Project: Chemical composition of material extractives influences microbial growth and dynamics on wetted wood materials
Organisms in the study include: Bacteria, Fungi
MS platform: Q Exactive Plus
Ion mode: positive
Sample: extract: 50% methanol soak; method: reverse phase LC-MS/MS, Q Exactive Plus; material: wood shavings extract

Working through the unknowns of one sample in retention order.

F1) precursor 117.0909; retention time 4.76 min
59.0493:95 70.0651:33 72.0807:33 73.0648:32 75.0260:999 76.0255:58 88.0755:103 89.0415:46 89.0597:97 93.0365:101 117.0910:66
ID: Tentative composition C6H13O2+. Another ion of the same compound would help confirm this. Some main peaks are unassigned, so the spectrum may be mixed.

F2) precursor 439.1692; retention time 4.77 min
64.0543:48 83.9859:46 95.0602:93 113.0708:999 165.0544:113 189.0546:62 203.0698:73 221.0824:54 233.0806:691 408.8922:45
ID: Small ions: 113.0708 C5H9N2O+, 95.0602 C5H7N2+. Formula: undetermined. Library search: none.

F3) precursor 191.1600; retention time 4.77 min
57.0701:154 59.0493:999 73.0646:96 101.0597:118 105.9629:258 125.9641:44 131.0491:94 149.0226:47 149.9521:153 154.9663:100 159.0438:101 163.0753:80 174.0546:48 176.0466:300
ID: Formula: undetermined. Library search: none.

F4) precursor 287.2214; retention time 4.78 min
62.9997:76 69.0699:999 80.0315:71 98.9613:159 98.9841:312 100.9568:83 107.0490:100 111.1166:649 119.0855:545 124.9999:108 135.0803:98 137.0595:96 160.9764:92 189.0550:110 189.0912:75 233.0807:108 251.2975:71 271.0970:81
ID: [M+H]+ of C16H30O4, probably 2,2,4-Trimethyl-1,3-pentadienol diisobutyrate, CC(C)C(=O)OCC(C)(C)C(OC(=O)C(C)C)C(C)C. A better scan would help confirm this.
Peaks:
137.0595: C8H9O2+
135.0803: C9H11O+
119.0855: C9H11+
111.1166: C8H15+
107.0490: C7H7O+
69.0699: C5H9+
Possible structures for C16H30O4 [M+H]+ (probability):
2,2,4-Trimethyl-1,3-pentadienol diisobutyrate, CC(C)C(=O)OCC(C)(C)C(OC(=O)C(C)C)C(C)C, p=0.74
not listed, p=0.26

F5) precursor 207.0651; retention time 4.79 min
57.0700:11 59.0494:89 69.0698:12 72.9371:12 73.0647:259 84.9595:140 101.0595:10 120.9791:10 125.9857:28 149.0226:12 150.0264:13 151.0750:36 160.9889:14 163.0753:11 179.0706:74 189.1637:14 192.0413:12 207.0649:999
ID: C11H11O4+; most likely C11H10O4 as [M+H]+. No structure assigned.

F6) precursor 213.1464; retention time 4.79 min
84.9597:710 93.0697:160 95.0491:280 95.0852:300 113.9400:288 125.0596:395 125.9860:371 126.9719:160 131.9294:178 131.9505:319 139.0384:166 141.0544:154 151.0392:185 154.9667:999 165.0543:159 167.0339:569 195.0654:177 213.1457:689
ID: Tentative composition C10H22NaO3+. Another ion of the same compound would help confirm this. Some main peaks are unassigned, so the spectrum may be mixed.

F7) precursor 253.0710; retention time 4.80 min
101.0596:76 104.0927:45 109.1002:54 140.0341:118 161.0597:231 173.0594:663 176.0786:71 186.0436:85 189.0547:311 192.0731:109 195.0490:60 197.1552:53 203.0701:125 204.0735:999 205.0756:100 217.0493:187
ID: The ion is C12H13O6+. A better scan would help confirm this.

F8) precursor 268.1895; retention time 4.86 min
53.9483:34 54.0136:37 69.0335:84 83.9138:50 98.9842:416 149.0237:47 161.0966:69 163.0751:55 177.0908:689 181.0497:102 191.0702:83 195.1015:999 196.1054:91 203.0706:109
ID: The ion is C15H26NO3+. Some main peaks are unassigned, so the spectrum may be mixed.

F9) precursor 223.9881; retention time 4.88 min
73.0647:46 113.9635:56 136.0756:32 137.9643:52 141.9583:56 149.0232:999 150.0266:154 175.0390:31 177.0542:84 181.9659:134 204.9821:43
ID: Candidate ion formulas, none certain: C7H8Cl2NO3+ (50% of fragment height). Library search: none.

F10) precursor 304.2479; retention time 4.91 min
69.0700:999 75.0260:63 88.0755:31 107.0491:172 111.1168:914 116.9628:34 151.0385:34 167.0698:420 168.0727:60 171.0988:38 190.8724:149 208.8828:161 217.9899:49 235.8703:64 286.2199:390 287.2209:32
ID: [M+NH4]+ of C16H30O4, probably 2,2,4-Trimethyl-1,3-pentadienol diisobutyrate, CC(C)C(=O)OCC(C)(C)C(OC(=O)C(C)C)C(C)C.
Peaks:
111.1168: C8H15+
107.0491: C7H7O+
69.0700: C5H9+
Possible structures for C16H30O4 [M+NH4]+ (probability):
2,2,4-Trimethyl-1,3-pentadienol diisobutyrate, CC(C)C(=O)OCC(C)(C)C(OC(=O)C(C)C)C(C)C, p=0.83
not listed, p=0.17

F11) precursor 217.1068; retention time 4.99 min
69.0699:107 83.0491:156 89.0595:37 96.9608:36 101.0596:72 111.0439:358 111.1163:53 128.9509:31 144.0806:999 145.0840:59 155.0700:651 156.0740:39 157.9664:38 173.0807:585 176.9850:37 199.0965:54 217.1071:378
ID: Tentative composition C10H17O5+.
Peaks:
217.1071: C10H17O5+ precursor
199.0965: C10H15O4+ (loss of H2O)
173.0807: C8H13O4+ (loss of C2H4O)
155.0700: C8H11O3+ (loss of C2H6O2)
111.1163: C8H15+
111.0439: C6H7O2+
101.0596: C5H9O2+
83.0491: C5H7O+
69.0699: C5H9+

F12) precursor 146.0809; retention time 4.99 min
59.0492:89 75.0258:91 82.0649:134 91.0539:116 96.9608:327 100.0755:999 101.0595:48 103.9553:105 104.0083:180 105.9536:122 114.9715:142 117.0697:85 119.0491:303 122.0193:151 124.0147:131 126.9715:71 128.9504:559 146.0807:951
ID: C6H12NO3+; most likely C6H11NO3 as [M+H]+. No structure assigned.

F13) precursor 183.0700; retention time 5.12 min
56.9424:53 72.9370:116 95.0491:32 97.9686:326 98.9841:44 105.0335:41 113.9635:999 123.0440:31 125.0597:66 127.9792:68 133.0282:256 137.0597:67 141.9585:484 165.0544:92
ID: Reads as iron adduct ion (FeC8H17N+).

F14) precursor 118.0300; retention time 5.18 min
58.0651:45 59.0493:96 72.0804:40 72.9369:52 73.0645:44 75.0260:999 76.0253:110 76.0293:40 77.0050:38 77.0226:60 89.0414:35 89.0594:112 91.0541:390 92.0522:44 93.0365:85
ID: Tentative composition C4H8NOS+.
Peaks:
75.0260: C3H7S+ (loss of HNCO)
59.0493: C3H7O+ (loss of CHNS)
58.0651: C3H8N+ (loss of COS)

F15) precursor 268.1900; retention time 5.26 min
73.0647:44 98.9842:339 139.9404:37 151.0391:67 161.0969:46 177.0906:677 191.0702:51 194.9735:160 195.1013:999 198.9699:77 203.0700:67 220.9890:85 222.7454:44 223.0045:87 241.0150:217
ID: The ion is C15H26NO3+. Some main peaks are unassigned, so the spectrum may be mixed.
